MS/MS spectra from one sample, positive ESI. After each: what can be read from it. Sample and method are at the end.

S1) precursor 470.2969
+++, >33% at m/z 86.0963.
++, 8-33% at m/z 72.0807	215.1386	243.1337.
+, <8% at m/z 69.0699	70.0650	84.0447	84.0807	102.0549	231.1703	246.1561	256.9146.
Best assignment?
The ion is C22H40N5O6+. This scan alone may not settle the call. (p = 0.97). RT = 4.7 min CE 50.
Peak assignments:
- 69.0699 = C5H9+
- 72.0807 = C4H10N+
- 84.0447 = C4H6NO+
- 84.0807 = C5H10N+
- 86.0963 = C5H12N+
- 102.0549 = C4H8NO2+
- 215.1386 = C10H19N2O3+
- 243.1337 = C11H19N2O4+

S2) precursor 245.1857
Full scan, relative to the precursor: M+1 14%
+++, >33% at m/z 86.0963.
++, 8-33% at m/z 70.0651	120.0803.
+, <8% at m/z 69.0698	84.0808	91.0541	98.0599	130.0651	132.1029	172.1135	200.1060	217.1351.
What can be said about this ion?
[M+H]+ of C12H24N2O3; a weak lead is H-Leu-Ile-OH, CCC(C)C(NC(=O)C(N)CC(C)C)C(=O)O or something close to it. Class: Carboxylic acids and derivatives. (p = 0.56). RT = 4.7 min CE 50.
Peak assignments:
- 69.0698 = C5H9+
- 70.0651 = C4H8N+
- 84.0808 = C5H10N+
- 86.0963 = C5H12N+
- 91.0541 = C7H7+
- 98.0599 = C5H8NO+
- 120.0803 = C8H10N+

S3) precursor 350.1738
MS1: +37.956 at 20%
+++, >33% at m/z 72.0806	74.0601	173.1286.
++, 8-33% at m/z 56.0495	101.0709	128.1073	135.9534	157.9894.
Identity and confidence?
[M+H]+ of C14H27N3O5S; a weak lead is Thr-Val-Met, CSCCC(NC(=O)C(NC(=O)C(N)C(C)O)C(C)C)C(=O)O or something close to it. Class: Carboxylic acids and derivatives. (p = 0.66). RT = 4.7 min CE 50.
Peak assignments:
- 56.0495 = C3H6N+
- 72.0806 = C4H10N+
- 74.0601 = C3H8NO+
- 101.0709 = C4H9N2O+
- 128.1073 = C7H14NO+
- 173.1286 = C8H17N2O2+
Chance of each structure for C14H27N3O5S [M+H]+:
- Thr-Val-Met, CSCCC(NC(=O)C(NC(=O)C(N)C(C)O)C(C)C)C(=O)O (0.66)
- Val-Thr-Met, CSCCC(NC(=O)C(NC(=O)C(N)C(C)C)C(C)O)C(=O)O (0.05)
- none of these (0.29)

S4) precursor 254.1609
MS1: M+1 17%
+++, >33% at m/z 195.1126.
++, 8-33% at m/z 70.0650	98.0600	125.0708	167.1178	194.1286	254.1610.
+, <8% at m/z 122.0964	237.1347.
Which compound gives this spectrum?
[M+H]+ of C11H19N5O2; a weak lead is Verpacamide A, NC(N)=NCCCC1NC(=O)C2CCCN2C1=O or something close to it. Class: Carboxylic acids and derivatives. (p = 0.59). RT = 4.8 min CE 50.
Peak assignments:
- 70.0650 = C4H8N+
- 98.0600 = C5H8NO+
- 125.0708 = C6H9N2O+
- 167.1178 = C9H15N2O+ (loss of C2H5N3O)
- 194.1286 = C10H16N3O+ (loss of CH4N2O)
- 195.1126 = C10H15N2O2+ (loss of CH5N3)
- 254.1610 = C11H20N5O2+ precursor
Chance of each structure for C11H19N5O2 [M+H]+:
- Verpacamide A, NC(N)=NCCCC1NC(=O)C2CCCN2C1=O (0.59)
- none of these (0.41)

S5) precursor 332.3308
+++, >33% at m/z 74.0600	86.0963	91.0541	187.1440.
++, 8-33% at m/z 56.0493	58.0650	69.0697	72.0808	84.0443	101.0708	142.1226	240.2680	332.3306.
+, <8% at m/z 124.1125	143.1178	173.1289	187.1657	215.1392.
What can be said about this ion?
Tentative composition C23H42N+. Class: Benzene and substituted derivatives. (p = 0.84) The spectrum may be mixed. RT = 4.8 min CE 50.
Peak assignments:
- 56.0493 = C3H6N+
- 58.0650 = C3H8N+
- 69.0697 = C5H9+
- 72.0808 = C4H10N+
- 86.0963 = C5H12N+
- 91.0541 = C7H7+
- 124.1125 = C8H14N+
- 240.2680 = C16H34N+ (loss of C7H8)
- 332.3306 = C23H42N+ precursor

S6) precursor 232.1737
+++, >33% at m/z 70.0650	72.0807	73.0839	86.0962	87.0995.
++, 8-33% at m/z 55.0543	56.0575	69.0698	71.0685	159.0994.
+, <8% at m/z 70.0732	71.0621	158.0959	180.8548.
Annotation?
[M+H]+ of C11H22N2O3; a weak lead is ValylIsoleucine, CCC(C)C(NC(=O)C(N)C(C)C)C(=O)O or something close to it. The selected precursor is its M+1 isotope peak. (p = 0.51). RT = 4.8 min CE 50.

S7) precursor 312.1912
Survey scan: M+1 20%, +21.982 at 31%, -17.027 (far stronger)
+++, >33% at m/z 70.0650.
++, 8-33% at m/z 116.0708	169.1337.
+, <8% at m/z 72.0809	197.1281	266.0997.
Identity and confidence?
[M+H]+ of C15H25N3O4; a weak lead is Pro-Val-Pro, CC(C)C(NC(=O)C1CCCN1)C(=O)N1CCCC1C(=O)O or something close to it. Class: Carboxylic acids and derivatives. (p = 0.64). RT = 4.8 min CE 50.
Peak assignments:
- 70.0650 = C4H8N+
- 72.0809 = C4H10N+
- 116.0708 = C5H10NO2+
- 169.1337 = C9H17N2O+
Chance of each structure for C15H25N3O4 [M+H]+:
- Pro-Val-Pro, CC(C)C(NC(=O)C1CCCN1)C(=O)N1CCCC1C(=O)O (0.64)
- Val-pro-pro, CC(C)C(N)C(=O)N1CCCC1C(=O)N1CCCC1C(=O)O (0.06)
- none of these (0.30)

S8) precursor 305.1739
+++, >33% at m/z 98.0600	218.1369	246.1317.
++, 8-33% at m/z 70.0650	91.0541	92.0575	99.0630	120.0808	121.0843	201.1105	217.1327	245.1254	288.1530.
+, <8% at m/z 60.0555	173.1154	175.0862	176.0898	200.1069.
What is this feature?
Tentative composition C11H25N6O2S+. Another ion of the same compound would help confirm this. Some main peaks are unassigned, so the spectrum may be mixed. The spectrum may be mixed. RT = 4.8 min CE 50.

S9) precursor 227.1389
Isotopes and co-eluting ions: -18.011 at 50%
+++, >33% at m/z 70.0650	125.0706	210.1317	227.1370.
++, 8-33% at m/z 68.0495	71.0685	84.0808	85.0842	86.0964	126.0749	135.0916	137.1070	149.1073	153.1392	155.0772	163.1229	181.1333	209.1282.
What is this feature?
Precursor loses H2O to 209.1282, CH2O2 to 181.1333, CH2O2 + H2O to 163.1229, C2H2O3 to 153.1392. Low-mass fragments fit 163.1229 C10H15N2+, 149.1073 C9H13N2+, 137.1070 C8H13N2+, 135.0916 C8H11N2+, 125.0706 C6H9N2O+, 86.0964 C5H12N+, 84.0808 C5H10N+, 70.0650 C4H8N+, 68.0495 C4H6N+. Possible markers: 86.0964 (leucine or isoleucine immonium), 84.0808 (lysine or pipecolate immonium), 70.0650 (proline immonium). No confident formula. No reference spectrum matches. RT = 4.8 min CE 50.

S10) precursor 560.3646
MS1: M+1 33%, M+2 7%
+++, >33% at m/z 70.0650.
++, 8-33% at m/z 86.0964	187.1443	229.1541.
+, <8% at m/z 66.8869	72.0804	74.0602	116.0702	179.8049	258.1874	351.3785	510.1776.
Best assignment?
Tentative composition C26H50N5O8+. Another ion of the same compound would help confirm this. (p = 0.53). RT = 4.8 min CE 50.
Peak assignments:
- 70.0650 = C4H8N+
- 86.0964 = C5H12N+
- 116.0702 = C5H10NO2+
- 187.1443 = C9H19N2O2+
- 229.1541 = C11H21N2O3+

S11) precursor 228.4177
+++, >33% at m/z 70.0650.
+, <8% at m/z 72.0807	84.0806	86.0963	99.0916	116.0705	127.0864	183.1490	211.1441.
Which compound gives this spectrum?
No confident formula. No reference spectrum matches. The spectrum may be mixed. RT = 4.8 min CE 50.

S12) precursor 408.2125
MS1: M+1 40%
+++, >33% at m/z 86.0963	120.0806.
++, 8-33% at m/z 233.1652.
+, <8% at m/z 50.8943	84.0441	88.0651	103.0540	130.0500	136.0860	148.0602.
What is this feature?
Likely formula C20H29N3O6 ([M+H]+, ion C20H30N3O6+). Class: Polypeptides. (p = 0.97). RT = 4.8 min CE 50.
Peak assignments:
- 86.0963 = C5H12N+
- 120.0806 = C8H10N+
- 148.0602 = C5H10NO4+
- 233.1652 = C14H21N2O+
Chance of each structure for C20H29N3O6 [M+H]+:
- Leu-Phe-Glu, CC(C)CC(N)C(=O)NC(Cc1ccccc1)C(=O)NC(CCC(=O)O)C(=O)O (0.28)
- Ile-Phe-Glu, CCC(C)C(N)C(=O)NC(Cc1ccccc1)C(=O)NC(CCC(=O)O)C(=O)O (0.17)
- none of these (0.55)

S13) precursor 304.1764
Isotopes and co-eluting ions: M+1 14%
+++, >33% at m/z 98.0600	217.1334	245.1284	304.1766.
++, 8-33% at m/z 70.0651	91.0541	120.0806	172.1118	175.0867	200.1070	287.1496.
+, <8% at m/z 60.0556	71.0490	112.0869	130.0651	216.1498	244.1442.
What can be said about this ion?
Likely N=C(N)NCCCC1NC(=O)C(Cc2ccccc2)NC1=O or a close isomer (C15H21N5O2, [M+H]+). Class: Carboxylic acids and derivatives. (p = 0.77). RT = 4.8 min CE 50.
Peak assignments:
- 70.0651 = C4H8N+
- 91.0541 = C7H7+
- 98.0600 = C5H8NO+
- 120.0806 = C8H10N+
- 130.0651 = C9H8N+
- 172.1118 = C12H14N+
- 175.0867 = C10H11N2O+
- 200.1070 = C13H14NO+
- 217.1334 = C13H17N2O+ (loss of C2H5N3O)
- 244.1442 = C14H18N3O+ (loss of CH4N2O)
- 245.1284 = C14H17N2O2+ (loss of CH5N3)
- 287.1496 = C15H19N4O2+ (loss of NH3)
- 304.1766 = C15H22N5O2+ precursor
Chance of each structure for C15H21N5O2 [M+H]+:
- N=C(N)NCCCC1NC(=O)C(Cc2ccccc2)NC1=O (0.77)
- none of these (0.23)

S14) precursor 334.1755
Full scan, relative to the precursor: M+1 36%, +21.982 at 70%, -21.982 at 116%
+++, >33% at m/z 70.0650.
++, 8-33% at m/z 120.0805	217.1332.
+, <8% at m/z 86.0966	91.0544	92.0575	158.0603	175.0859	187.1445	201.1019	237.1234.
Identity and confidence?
[M+H]+ of C17H23N3O4; a weak lead is Pro-Phe-Ala, CC(NC(=O)C(Cc1ccccc1)NC(=O)C1CCCN1)C(=O)O or something close to it. (p = 0.69). RT = 4.8 min CE 50.
Peak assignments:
- 70.0650 = C4H8N+
- 86.0966 = C5H12N+
- 120.0805 = C8H10N+
- 158.0603 = C10H8NO+
- 217.1332 = C13H17N2O+
Chance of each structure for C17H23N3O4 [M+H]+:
- Pro-Phe-Ala, CC(NC(=O)C(Cc1ccccc1)NC(=O)C1CCCN1)C(=O)O (0.69)
- none of these (0.31)

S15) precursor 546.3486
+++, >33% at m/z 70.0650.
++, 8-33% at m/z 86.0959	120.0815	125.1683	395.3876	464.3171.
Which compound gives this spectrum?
Low-mass fragments fit 86.0959 C5H12N+, 70.0650 C4H8N+. Possible markers: 86.0959 (leucine or isoleucine immonium), 70.0650 (proline immonium). No confident formula. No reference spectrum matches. RT = 4.8 min CE 50.

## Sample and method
Mass spectrometer: Thermo Orbitrap Exploris 240
This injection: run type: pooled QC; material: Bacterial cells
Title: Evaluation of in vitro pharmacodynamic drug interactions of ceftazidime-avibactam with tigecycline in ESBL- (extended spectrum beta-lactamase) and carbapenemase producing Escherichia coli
